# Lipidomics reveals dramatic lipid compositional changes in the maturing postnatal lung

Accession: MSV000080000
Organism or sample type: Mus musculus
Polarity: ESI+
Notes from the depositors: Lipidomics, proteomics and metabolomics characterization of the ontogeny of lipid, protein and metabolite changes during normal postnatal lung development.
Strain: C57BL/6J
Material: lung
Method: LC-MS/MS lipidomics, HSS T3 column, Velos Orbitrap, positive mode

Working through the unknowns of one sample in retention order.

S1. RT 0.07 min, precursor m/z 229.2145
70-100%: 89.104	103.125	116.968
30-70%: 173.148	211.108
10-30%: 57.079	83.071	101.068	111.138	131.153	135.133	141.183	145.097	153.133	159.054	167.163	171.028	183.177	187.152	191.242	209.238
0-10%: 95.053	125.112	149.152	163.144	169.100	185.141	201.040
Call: Composition C14H29O2+; not identified further. A better scan would help confirm this. Much of the strong signal is not assigned to this ion.

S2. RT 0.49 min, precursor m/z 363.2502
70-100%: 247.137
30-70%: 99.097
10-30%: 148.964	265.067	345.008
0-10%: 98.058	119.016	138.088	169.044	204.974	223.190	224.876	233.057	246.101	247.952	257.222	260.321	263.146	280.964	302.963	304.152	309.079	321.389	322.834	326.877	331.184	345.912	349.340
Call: Ion formula probably C22H35O4+. Much of the strong signal is not assigned to this ion.

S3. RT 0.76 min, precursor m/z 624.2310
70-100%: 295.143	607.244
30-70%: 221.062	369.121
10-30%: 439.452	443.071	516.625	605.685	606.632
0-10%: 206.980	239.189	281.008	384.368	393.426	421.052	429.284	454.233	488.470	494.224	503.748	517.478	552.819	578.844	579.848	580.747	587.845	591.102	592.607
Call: Likely siloxane background ion. A better scan would help confirm this. (p = 0.93)

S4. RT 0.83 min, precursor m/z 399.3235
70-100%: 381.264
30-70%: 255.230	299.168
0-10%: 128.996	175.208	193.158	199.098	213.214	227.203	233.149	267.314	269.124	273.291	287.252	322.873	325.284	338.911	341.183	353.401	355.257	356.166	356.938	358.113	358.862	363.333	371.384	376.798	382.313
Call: Ion formula probably C27H43O2+. A better scan would help confirm this. Much of the strong signal is not assigned to this ion.

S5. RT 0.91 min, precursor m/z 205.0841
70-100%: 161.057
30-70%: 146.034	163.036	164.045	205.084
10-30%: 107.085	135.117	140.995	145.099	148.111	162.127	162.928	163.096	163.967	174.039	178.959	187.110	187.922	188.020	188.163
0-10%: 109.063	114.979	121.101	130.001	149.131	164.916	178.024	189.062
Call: By mass alone: 121.101 C9H13+, 107.085 C8H11+. Formula: undetermined. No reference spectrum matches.

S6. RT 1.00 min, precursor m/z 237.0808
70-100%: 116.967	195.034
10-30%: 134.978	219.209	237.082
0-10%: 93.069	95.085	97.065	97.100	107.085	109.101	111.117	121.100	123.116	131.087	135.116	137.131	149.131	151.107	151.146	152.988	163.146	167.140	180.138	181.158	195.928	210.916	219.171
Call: Likely calcium adduct ion: CaC8H21O3S+. (p = 0.93)

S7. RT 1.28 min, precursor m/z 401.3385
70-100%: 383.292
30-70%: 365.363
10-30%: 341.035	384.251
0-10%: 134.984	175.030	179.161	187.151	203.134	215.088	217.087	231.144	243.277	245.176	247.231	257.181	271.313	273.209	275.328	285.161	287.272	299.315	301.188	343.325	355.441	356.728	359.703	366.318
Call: Composition C27H45O2+; not identified further. A better scan would help confirm this. Much of the strong signal is not assigned to this ion.

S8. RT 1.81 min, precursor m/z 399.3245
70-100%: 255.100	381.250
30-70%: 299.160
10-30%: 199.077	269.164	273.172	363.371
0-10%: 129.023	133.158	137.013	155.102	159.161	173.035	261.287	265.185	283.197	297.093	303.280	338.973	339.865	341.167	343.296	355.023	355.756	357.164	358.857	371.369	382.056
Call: Ion formula probably C27H43O2+. A better scan would help confirm this. Much of the strong signal is not assigned to this ion.
